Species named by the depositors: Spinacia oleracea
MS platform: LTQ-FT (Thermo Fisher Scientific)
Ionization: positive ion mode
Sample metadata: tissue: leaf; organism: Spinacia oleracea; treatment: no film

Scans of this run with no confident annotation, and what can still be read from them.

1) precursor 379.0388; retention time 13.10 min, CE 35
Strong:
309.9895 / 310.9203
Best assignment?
Reads as inorganic or metal-containing ion. A better scan would help confirm this.

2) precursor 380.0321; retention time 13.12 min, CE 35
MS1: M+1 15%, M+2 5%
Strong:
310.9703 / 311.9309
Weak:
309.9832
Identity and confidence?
Reads as inorganic or metal-containing ion. A better scan would help confirm this.

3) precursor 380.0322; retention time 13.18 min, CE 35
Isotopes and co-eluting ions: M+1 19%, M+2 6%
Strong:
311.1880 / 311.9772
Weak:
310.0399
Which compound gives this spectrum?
Reads as inorganic or metal-containing ion. A better scan would help confirm this.

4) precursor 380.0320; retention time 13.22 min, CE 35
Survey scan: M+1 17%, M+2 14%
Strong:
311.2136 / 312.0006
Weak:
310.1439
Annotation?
Reads as inorganic or metal-containing ion. A better scan would help confirm this.

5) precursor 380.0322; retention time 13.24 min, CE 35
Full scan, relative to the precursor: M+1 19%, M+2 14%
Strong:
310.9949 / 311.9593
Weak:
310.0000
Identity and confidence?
Reads as inorganic or metal-containing ion. A better scan would help confirm this.

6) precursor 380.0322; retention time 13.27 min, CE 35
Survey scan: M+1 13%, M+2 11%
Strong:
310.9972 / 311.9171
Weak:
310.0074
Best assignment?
Reads as inorganic or metal-containing ion. A better scan would help confirm this.

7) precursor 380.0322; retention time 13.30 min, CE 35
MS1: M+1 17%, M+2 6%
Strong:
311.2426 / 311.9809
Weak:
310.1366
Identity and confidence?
Reads as inorganic or metal-containing ion. A better scan would help confirm this.

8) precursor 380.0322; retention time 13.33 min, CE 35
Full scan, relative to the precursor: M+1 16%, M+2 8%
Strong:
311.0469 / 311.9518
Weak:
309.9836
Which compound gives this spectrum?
Reads as inorganic or metal-containing ion. A better scan would help confirm this.
